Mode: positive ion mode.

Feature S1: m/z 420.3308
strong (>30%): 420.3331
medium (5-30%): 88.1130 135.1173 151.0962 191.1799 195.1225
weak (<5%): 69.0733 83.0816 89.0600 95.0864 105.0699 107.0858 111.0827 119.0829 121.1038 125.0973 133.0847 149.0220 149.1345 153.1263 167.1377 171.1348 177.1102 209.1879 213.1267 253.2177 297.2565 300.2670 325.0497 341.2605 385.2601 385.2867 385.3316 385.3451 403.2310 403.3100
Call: Best ion formula, uncertain: C22H46NO6+. Elutes at 0.9 min.

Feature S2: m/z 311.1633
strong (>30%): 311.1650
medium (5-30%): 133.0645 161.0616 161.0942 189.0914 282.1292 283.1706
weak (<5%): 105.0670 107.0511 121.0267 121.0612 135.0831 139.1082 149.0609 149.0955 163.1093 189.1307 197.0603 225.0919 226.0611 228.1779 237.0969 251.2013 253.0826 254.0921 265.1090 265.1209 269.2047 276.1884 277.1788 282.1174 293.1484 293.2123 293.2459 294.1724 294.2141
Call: Mass differences fit C2H6O to 265.1209. Composition C20H23O3+; not identified further. A better scan would help confirm this. Elutes at 1.0 min.

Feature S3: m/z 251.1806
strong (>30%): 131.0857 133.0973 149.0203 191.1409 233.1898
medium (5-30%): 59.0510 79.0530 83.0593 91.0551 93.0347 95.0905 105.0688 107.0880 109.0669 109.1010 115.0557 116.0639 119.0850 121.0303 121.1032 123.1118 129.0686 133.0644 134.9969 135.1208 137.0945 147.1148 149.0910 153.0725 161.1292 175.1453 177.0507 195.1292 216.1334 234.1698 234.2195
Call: Fragments with one fitting formula: 131.0857 C10H11+, 119.0850 C9H11+, 91.0551 C7H7+. No confident formula. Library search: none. Elutes at 1.0 min.

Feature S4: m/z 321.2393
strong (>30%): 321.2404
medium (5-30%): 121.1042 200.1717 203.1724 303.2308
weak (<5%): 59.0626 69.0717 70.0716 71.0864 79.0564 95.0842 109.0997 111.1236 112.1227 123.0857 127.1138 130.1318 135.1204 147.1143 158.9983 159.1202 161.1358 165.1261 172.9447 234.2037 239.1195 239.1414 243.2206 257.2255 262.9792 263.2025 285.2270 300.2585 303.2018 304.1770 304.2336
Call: Composition C18H34NaO3+; not identified further. This ion alone may not settle the call. Elutes at 0.9 min.

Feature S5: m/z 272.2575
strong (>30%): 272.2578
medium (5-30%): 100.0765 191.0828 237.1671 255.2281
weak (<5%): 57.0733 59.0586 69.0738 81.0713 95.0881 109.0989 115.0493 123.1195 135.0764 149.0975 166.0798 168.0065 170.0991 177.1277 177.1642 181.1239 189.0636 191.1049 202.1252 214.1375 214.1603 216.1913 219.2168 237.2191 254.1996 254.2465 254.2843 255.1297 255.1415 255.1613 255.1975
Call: Mass differences fit H2O to 254.2465, H2O + NH3 to 237.2191. Composition C16H34NO2+; not identified further. Elutes at 1.0 min.

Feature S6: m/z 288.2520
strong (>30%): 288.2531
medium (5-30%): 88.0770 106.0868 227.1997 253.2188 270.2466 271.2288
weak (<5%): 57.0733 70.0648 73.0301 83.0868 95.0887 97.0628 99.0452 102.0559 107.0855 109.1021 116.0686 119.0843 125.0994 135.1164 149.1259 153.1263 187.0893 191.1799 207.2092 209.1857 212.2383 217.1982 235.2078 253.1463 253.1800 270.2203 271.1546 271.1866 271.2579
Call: Composition C16H34NO3+; not identified further. A better scan would help confirm this. Elutes at 0.9 min.

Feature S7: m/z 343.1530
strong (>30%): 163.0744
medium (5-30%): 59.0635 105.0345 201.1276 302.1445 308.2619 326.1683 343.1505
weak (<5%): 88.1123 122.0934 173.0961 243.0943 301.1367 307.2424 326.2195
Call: [M+H]+ of C20H22O5; a weak lead is Di(propylene glycol) dibenzoate, CC(COCC(C)OC(=O)c1ccccc1)OC(=O)c1ccccc1 or something close to it. A better scan would help confirm this. Elutes at 0.9 min.
Candidates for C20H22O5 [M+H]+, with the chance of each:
  Di(propylene glycol) dibenzoate, CC(COCC(C)OC(=O)c1ccccc1)OC(=O)c1ccccc1: 0.38
  2-(2-benzoyloxypropoxy)propyl benzoate, CC(COC(=O)c1ccccc1)OCC(C)OC(=O)c1ccccc1: 0.05
  3-(3-benzoyloxypropoxy)propyl benzoate, O=C(OCCCOCCCOC(=O)c1ccccc1)c1ccccc1: 0.04
  none of these: 0.53

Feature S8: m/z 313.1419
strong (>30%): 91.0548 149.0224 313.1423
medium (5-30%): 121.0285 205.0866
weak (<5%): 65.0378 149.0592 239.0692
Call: [M+H]+ of C19H20O4; probably Benzyl butyl phthalate, CCCCOC(=O)c1ccccc1C(=O)OCc1ccccc1 or a near isomer. Likely class: Benzene and substituted derivatives. Elutes at 0.9 min.
Candidates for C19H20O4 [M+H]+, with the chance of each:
  Benzyl butyl phthalate, CCCCOC(=O)c1ccccc1C(=O)OCc1ccccc1: 0.72
  none of these: 0.28

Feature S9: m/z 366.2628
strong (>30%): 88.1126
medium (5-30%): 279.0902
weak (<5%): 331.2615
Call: Best ion formula, uncertain: C21H36NO4+. Elutes at 0.9 min.

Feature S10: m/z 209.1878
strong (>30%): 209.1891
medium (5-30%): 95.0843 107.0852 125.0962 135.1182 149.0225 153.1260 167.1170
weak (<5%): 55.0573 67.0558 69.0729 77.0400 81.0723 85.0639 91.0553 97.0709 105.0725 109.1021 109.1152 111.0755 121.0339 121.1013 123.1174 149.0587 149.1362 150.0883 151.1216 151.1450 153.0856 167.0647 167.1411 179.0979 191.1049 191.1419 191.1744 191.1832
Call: Mass differences fit C3H6 to 167.1411, C4H8 to 153.1260. Fragments with one fitting formula: 107.0852 C8H11+. No confident formula. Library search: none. Elutes at 0.8 min.

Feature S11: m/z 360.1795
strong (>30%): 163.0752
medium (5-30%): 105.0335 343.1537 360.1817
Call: Mass differences fit NH3 to 343.1537. [M+NH4]+ of C20H22O5; a weak lead is Di(propylene glycol) dibenzoate, CC(COCC(C)OC(=O)c1ccccc1)OC(=O)c1ccccc1 or something close to it. Elutes at 1.0 min.
Candidates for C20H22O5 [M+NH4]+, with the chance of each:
  Di(propylene glycol) dibenzoate, CC(COCC(C)OC(=O)c1ccccc1)OC(=O)c1ccccc1: 0.40
  3-(3-benzoyloxypropoxy)propyl benzoate, O=C(OCCCOCCCOC(=O)c1ccccc1)c1ccccc1: 0.08
  2-(2-benzoyloxypropoxy)propyl benzoate, CC(COC(=O)c1ccccc1)OCC(C)OC(=O)c1ccccc1: 0.04
  2-(1-benzoyloxypropan-2-yloxy)propyl benzoate, CC(COC(=O)c1ccccc1)OC(C)COC(=O)c1ccccc1: 0.03
  none of these: 0.45

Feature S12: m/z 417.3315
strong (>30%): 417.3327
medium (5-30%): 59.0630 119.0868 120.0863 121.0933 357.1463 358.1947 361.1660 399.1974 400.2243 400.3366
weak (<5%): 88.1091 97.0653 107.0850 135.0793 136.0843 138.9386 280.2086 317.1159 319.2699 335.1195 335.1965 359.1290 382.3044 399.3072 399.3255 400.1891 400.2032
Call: Best ion formula, uncertain: C22H45N2O5+. This ion alone may not settle the call. Elutes at 0.9 min.

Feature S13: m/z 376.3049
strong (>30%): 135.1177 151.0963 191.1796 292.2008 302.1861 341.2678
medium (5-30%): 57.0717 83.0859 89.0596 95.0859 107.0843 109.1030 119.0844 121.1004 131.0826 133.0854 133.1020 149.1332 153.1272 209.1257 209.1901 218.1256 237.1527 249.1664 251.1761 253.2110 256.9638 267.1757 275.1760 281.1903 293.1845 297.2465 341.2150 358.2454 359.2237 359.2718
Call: Mass differences fit H2O + NH3 to 341.2678. Best ion formula, uncertain: C20H42NO5+. Elutes at 0.9 min.

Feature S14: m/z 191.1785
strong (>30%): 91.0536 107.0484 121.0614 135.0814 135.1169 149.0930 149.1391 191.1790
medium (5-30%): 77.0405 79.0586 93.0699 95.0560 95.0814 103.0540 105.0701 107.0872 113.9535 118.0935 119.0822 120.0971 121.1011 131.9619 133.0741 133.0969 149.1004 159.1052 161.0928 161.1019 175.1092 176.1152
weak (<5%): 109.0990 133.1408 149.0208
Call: Mass differences fit C4H8 to 135.1169. Composition C14H23+; not identified further. A better scan would help confirm this. Elutes at 0.9 min.

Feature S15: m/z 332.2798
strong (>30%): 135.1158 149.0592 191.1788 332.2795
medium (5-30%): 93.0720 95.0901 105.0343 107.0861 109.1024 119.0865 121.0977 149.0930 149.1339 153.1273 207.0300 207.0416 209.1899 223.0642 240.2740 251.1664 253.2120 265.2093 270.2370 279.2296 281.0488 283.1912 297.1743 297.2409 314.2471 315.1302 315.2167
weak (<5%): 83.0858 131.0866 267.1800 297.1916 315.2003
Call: Best ion formula, uncertain: C18H38NO4+. A better scan would help confirm this. Elutes at 0.9 min.

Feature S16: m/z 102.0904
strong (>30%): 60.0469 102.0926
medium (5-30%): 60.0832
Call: Best ion formula, uncertain: C5H12NO+. Elutes at 0.9 min.

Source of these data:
Sample origin: Mus musculus
Study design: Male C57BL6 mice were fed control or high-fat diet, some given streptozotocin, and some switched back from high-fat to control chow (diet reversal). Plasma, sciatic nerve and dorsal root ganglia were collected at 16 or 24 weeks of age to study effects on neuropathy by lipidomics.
Time: 24 weeks of age
Material: sciatic nerve
Treatment: high-fat diet, diet reversed to control
Strain: C57BL/6
Project: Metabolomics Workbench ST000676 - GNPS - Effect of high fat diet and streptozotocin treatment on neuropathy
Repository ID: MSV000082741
